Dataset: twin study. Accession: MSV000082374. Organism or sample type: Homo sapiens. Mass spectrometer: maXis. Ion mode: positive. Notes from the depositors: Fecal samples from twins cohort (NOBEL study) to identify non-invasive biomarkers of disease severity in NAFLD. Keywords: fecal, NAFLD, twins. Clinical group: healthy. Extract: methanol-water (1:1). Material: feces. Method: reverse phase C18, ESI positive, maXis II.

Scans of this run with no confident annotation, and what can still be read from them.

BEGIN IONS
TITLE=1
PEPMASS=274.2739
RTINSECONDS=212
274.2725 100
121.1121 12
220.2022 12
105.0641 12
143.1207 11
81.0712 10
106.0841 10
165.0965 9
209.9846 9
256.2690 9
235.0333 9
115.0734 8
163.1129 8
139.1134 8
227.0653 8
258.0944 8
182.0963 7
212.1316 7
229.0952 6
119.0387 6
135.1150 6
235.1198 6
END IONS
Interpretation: Best ion formula, uncertain: C16H36NO2+.

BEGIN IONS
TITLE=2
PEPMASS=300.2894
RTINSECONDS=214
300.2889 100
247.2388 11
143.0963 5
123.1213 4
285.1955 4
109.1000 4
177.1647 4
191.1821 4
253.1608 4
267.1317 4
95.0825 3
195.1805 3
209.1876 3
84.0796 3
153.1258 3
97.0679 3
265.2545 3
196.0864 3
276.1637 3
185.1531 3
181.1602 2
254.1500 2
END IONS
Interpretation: The ion is C18H38NO2+.

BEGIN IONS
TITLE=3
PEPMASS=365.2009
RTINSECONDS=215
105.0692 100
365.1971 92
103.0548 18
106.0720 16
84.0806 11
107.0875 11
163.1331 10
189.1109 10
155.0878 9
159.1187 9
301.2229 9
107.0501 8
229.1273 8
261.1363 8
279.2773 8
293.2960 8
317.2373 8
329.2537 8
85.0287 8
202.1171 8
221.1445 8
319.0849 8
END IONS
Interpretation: By mass alone: 163.1331 C8H19O3+, 105.0692 C8H9+, 103.0548 C8H7+, 85.0287 C4H5O2+, 84.0806 C5H10N+.

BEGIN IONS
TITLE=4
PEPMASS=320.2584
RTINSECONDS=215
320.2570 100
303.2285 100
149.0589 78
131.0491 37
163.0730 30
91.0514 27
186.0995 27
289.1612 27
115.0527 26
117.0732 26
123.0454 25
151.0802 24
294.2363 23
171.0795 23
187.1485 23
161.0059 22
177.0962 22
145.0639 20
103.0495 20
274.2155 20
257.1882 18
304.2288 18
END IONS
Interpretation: The ion is C20H34NO2+.

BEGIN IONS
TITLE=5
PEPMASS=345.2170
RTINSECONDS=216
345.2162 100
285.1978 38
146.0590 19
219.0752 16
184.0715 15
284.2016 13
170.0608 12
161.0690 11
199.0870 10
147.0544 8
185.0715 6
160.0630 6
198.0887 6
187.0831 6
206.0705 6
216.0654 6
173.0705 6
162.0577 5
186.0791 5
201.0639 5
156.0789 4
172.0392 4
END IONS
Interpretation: Unassigned.

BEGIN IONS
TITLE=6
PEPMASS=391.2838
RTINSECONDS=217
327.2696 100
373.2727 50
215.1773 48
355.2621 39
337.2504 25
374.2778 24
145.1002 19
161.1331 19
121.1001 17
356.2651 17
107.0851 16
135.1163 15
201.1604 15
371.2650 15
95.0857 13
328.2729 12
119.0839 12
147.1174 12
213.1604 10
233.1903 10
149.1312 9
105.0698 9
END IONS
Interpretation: Tentatively 12-Ketolithocholic acid, CC(CCC(=O)O)C1CCC2C3CCC4CC(O)CCC4(C)C3CC(=O)C12C or a related isomer (C24H38O4, [M+H]+). Likely class: Steroids and steroid derivatives.
Fragment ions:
- 95.0857 C7H11+
- 105.0698 C8H9+
- 107.0851 C8H11+
- 121.1001 C9H13+
- 135.1163 C10H15+
- 145.1002 C11H13+
- 147.1174 C11H15+
- 149.1312 C11H17+
- 161.1331 C12H17+
- 233.1903 C16H25O+
- 327.2696 C23H35O+ (loss of CH2O2 + H2O)
- 337.2504 C24H33O+ (loss of 3 H2O)
- 355.2621 C24H35O2+ (loss of 2 H2O)
- 373.2727 C24H37O3+ (loss of H2O)
Structure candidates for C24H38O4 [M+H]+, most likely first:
- 12-Ketolithocholic acid, CC(CCC(=O)O)C1CCC2C3CCC4CC(O)CCC4(C)C3CC(=O)C12C 24%
- 3beta-Hydroxy-11-oxo-5beta-cholan-24-oic Acid, CC(CCC(=O)O)C1CCC2C3CCC4CC(O)CCC4(C)C3C(=O)CC12C 8%
- 3a,7k-chenodeoxy-cholic-acid, CC(CCC(=O)O)C1CCC2C3C(=O)CC4CC(O)CCC4(C)C3CCC12C 5%
- none of these 63%

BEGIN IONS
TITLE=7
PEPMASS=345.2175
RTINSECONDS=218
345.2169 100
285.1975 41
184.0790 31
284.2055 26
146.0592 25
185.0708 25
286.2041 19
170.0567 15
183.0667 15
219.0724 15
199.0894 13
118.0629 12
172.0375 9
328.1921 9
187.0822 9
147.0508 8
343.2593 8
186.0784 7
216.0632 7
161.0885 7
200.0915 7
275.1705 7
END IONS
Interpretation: Best ion formula, uncertain: C20H29N2O3+.

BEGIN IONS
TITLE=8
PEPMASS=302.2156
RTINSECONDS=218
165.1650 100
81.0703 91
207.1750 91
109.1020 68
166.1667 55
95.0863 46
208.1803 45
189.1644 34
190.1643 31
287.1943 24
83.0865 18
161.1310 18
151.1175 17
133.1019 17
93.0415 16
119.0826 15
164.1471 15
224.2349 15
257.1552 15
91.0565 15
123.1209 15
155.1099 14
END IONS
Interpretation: The ion is C16H32NO2S+. This scan alone may not settle the call.

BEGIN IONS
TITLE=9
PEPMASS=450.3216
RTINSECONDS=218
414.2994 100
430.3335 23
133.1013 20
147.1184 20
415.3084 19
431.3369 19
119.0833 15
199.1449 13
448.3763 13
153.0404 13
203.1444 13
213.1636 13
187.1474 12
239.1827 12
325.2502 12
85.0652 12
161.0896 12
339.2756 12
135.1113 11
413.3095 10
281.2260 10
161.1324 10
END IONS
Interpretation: The ion is C26H44NO5+. Likely class: Steroids and steroid derivatives.
Fragment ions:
- 85.0652 C5H9O+
- 133.1013 C10H13+
- 161.1324 C12H17+
- 187.1474 C14H19+
- 213.1636 C16H21+
- 325.2502 C23H33O+
- 414.2994 C26H40NO3+ (loss of 2 H2O)
- 415.3084 C26H41NO3+•
Structure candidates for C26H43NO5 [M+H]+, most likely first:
- glycodeoxycholic acid, CC(CCC(=O)NCC(=O)O)C1CCC2C3CCC4CC(O)CCC4(C)C3CC(O)C12C 26%
- none of these 74%

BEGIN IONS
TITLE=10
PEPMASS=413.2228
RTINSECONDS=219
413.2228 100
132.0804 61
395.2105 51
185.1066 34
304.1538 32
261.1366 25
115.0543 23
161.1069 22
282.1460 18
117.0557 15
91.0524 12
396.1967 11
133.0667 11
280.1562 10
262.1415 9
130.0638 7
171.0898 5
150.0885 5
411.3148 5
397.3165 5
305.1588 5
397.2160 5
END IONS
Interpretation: Best ion formula, uncertain: C27H29N2O2+.
Fragment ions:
- 115.0543 C9H7+
- 130.0638 C9H8N+
- 132.0804 C9H10N+
- 161.1069 C10H13N2+
- 185.1066 C12H13N2+
- 261.1366 C18H17N2+
- 280.1562 C18H20N2O+•
- 395.2105 C27H27N2O+ (loss of H2O)
- 396.1967 C27H26NO2+ (loss of NH3)
- 413.2228 precursor
Structure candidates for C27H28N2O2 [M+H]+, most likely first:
- LHF-535, CC(C)Oc1ccc(-n2cnc3cc(C=Cc4ccc(C(C)(C)O)cc4)ccc32)cc1 14%
- none of these 86%

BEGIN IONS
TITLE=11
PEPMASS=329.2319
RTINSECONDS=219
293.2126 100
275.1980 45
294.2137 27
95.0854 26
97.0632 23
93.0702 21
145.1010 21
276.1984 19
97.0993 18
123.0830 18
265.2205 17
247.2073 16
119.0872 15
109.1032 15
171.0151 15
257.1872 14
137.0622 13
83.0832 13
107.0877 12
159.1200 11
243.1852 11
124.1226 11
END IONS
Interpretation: The ion is C18H33O5+. This scan alone may not settle the call. Some main peaks are unassigned, so the spectrum may be mixed.

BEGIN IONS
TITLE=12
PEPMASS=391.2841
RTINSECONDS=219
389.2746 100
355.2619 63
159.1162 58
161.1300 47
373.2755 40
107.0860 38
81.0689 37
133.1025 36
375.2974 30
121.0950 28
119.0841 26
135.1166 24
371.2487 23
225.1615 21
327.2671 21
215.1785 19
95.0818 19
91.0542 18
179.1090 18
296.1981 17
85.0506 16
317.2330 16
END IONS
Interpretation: The ion is C24H39O4+.

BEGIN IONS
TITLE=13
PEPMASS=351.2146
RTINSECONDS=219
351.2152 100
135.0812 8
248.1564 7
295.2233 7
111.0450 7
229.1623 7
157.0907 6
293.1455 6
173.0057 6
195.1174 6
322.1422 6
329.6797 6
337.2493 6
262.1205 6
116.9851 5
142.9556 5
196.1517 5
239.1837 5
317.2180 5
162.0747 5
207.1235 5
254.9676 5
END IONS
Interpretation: Best ion formula, uncertain: C18H32NaO5+. This ion alone may not settle the call.

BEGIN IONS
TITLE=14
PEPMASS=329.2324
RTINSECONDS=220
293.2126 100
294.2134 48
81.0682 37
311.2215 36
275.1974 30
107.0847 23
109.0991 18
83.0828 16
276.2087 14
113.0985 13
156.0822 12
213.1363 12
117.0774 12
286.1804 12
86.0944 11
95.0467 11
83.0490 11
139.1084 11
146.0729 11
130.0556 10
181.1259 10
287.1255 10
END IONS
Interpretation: The ion is C18H33O5+. Some main peaks are unassigned, so the spectrum may be mixed.

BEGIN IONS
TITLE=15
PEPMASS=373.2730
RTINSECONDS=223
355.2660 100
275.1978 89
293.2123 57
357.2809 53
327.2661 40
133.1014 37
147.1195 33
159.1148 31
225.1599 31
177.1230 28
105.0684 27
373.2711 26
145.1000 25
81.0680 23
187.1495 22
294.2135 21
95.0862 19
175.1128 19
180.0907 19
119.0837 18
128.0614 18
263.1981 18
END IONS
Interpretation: The ion is C24H37O3+. This scan alone may not settle the call.

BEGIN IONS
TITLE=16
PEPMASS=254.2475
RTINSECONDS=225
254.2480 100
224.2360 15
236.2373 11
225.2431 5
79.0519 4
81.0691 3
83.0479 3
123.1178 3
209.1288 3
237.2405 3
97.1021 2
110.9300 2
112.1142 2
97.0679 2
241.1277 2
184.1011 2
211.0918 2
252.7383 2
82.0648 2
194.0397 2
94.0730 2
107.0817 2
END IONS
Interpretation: The ion is C16H32NO+.

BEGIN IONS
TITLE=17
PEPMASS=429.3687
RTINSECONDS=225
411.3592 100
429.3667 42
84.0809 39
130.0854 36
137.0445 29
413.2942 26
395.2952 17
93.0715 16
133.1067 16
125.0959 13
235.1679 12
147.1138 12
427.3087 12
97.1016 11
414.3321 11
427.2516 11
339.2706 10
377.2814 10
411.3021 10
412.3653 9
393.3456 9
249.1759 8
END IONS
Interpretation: Best ion formula, uncertain: C24H49N2O4+.
Fragment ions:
- 84.0809 C5H10N+
- 97.1016 C7H13+
- 125.0959 C8H13O+
- 130.0854 C6H12NO2+
- 235.1679 C15H23O2+
- 393.3456 C24H45N2O2+ (loss of 2 H2O)
- 411.3592 C24H47N2O3+ (loss of H2O)
- 429.3667 precursor

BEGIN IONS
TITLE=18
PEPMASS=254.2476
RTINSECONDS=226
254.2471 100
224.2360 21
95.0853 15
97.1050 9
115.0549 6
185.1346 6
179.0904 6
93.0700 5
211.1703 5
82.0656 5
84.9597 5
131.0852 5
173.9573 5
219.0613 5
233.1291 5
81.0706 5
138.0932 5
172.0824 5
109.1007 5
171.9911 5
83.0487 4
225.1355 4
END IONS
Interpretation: Ion C16H32NO+, likely [M+H]+ of C16H31NO; structure open.

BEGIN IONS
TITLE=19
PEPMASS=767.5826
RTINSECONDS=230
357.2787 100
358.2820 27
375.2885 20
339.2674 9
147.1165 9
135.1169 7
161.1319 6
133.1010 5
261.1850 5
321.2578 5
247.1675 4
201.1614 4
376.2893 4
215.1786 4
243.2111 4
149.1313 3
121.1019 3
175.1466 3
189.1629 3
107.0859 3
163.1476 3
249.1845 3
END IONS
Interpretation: Tentatively CC(CCC(=O)OC1CCC2(C)C(CCC3C2CC(O)C2(C)C(C(C)CCC(=O)O)CCC32)C1)C1CCC2C3CCC4CC(O)CCC4(C)C3CC(O)C12C or a related isomer (C48H78O7, [M+H]+). Likely class: Steroids and steroid derivatives.
Fragment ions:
- 133.1010 C10H13+
- 135.1169 C10H15+
- 147.1165 C11H15+
- 161.1319 C12H17+
- 215.1786 C16H23+
- 247.1675 C16H23O2+
- 261.1850 C17H25O2+
- 321.2578 C24H33+
- 339.2674 C24H35O+
- 357.2787 C24H37O2+
- 375.2885 C24H39O3+
Structure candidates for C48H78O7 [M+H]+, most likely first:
- CC(CCC(=O)OC1CCC2(C)C(C1)CC(O)C1C2CCC2(C)C(C(C)CCC(=O)O)CCC12)C1CCC2C3C(O)CC4CC(O)CCC4(C)C3CCC12C 12%
- CC(CCC(=O)OC1CCC2(C)C(CCC3C2CC(O)C2(C)C(C(C)CCC(=O)O)CCC32)C1)C1CCC2C3CCC4CC(O)CCC4(C)C3CC(O)C12C 8%
- CC(CCC(=O)O)C1CCC2C3C(O)CC4CC(OC(=O)CCC(C)C5CCC6C7CCC8CC(O)CCC8(C)C7CC(O)C56C)CCC4(C)C3CCC12C 3%
- CC(CCC(=O)OC1CCC2(C)C(C1)CC(O)C1C2CCC2(C)C(C(C)CCC(=O)O)CCC12)C1CCC2C3CC(O)C4CC(O)CCC4(C)C3CCC12C 3%
- CC(CCC(=O)OC1CC2CC(O)CCC2(C)C2CCC3(C)C(C(C)CCC(=O)O)CCC3C12)C1CCC2C3C(O)CC4CC(O)CCC4(C)C3CCC12C 3%
- none of these 71%

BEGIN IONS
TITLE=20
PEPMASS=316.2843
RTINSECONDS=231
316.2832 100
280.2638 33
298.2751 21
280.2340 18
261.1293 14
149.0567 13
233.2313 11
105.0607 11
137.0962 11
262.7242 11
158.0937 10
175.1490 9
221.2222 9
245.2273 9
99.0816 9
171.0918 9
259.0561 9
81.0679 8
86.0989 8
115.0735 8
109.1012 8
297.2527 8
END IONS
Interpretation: Best ion formula, uncertain: C18H38NO3+.

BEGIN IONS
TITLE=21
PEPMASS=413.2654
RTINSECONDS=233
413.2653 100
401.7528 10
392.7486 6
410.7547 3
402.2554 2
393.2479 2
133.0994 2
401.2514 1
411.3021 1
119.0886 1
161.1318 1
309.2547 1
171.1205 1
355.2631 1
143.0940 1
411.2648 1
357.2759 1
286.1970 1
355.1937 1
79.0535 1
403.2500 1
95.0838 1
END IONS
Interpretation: Best ion formula, uncertain: C24H38NaO4+. This scan alone may not settle the call.

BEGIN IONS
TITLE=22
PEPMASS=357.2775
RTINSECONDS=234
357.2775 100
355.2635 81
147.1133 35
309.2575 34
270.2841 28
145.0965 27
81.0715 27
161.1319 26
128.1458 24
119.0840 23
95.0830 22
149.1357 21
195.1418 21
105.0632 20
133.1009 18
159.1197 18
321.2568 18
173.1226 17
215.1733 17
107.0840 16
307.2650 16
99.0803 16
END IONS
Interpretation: Best ion formula, uncertain: C24H37O2+. Some main peaks are unassigned, so the spectrum may be mixed.
